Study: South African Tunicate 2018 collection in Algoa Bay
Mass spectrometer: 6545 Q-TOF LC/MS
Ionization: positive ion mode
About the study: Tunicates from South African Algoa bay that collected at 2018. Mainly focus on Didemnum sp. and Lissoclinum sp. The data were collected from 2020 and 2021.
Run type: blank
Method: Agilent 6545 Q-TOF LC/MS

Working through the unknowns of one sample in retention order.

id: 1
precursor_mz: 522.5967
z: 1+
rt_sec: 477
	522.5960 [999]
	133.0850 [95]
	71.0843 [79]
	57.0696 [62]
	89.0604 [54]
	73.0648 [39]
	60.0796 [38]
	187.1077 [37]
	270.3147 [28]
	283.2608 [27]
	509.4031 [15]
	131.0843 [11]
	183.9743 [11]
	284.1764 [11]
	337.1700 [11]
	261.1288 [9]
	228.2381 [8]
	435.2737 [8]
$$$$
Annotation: Best ion formula, uncertain: C36H76N+.

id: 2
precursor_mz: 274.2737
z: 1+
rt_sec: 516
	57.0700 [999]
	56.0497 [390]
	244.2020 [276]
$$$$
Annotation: Composition C16H36NO2+; not identified further.
Assigned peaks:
- 56.0497 C3H6N+
- 57.0700 C4H9+
Ranked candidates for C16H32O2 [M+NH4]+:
- decyl hexanoate, CCCCCCCCCCOC(=O)CCCCC 0.05
- 7-Methyloctyl 5-methylhexanoate, CC(C)CCCCCCOC(=O)CCCC(C)C 0.04
- something else 0.91

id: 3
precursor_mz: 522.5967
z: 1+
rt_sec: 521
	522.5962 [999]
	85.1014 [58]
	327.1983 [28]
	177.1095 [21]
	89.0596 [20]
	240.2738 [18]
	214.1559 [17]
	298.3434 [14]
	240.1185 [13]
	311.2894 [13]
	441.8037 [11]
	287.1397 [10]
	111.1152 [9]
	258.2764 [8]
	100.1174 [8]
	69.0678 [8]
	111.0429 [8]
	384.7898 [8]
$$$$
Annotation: Best ion formula, uncertain: C36H76N+.

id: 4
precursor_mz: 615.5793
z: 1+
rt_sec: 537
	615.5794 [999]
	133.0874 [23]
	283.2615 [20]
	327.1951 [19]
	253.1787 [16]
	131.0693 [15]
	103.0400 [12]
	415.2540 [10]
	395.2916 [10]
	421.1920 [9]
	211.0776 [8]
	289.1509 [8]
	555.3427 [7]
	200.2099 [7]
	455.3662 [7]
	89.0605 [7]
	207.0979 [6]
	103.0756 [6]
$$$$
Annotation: Small ions: 103.0756 C5H11O2+, 89.0605 C4H9O2+. Commonly read as 89.0605 (polyethylene glycol unit), though other structures fit. No confident formula. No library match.

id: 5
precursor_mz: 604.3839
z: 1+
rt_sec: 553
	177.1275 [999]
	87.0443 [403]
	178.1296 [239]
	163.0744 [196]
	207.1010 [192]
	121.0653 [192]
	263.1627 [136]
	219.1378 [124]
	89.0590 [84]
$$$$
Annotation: [M+NH4]+ of C34H50O8; best candidate, uncertain: Cc1cc(CCC(=O)OCCOCCOCCOC(=O)CCc2cc(C)c(O)c(C(C)(C)C)c2)cc(C(C)(C)C)c1O. Class: Benzene and substituted derivatives.
Assigned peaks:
- 87.0443 C4H7O2+
- 121.0653 C8H9O+
- 163.0744 C10H11O2+
- 177.1275 C12H17O+
- 207.1010 C12H15O3+
- 219.1378 C14H19O2+
- 263.1627 C16H23O3+
Ranked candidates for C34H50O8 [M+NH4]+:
- Cc1cc(CCC(=O)OCCOCCOCCOC(=O)CCc2cc(C)c(O)c(C(C)(C)C)c2)cc(C(C)(C)C)c1O 0.70
- Cc1cc(CCC(=O)OCCOCCOCCOC(=O)CCc2cc(C)c(O)c(C(C)(C)C)c2)cc(CC(C)C)c1O 0.03
- something else 0.27

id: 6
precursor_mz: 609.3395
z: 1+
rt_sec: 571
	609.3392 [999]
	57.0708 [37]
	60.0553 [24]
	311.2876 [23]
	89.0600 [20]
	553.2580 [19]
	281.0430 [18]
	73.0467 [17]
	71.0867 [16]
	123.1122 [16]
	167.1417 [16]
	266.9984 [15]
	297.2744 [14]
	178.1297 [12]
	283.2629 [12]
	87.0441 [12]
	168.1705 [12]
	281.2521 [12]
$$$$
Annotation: Best ion formula, uncertain: C34H50NaO8+. A better scan would help confirm this.

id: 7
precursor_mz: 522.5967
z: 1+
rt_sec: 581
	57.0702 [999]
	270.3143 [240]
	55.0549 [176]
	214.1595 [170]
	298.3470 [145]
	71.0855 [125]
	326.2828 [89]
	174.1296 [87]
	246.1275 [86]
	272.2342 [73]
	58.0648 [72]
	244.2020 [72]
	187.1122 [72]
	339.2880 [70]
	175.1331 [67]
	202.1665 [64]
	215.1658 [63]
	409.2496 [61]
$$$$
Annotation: Tentatively N,N-Didodecyl-1-dodecanamine, CCCCCCCCCCCCN(CCCCCCCCCCCC)CCCCCCCCCCCC or a related isomer (C36H75N, [M+H]+). Class: Organonitrogen compounds.
Assigned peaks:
- 55.0549 C4H7+
- 57.0702 C4H9+
- 58.0648 C3H8N+
- 71.0855 C5H11+
- 270.3143 C18H40N+
- 298.3470 C20H44N+
Ranked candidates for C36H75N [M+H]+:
- N,N-Didodecyl-1-dodecanamine, CCCCCCCCCCCCN(CCCCCCCCCCCC)CCCCCCCCCCCC 0.56
- 16-methyl-N-(16-methylheptadecyl)heptadecan-1-amine, CC(C)CCCCCCCCCCCCCCCNCCCCCCCCCCCCCCCC(C)C 0.08
- something else 0.36

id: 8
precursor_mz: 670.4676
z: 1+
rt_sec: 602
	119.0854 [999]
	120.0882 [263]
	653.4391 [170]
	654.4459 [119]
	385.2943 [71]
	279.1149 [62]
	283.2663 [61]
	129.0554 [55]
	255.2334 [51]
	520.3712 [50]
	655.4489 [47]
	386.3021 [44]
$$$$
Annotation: Best ion formula, uncertain: C40H64NO7+.
Assigned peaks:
- 119.0854 C9H11+
- 129.0554 C6H9O3+
- 385.2943 C22H41O5+
- 653.4391 C40H61O7+ loss of NH3
- 654.4459 C40H62O7+•
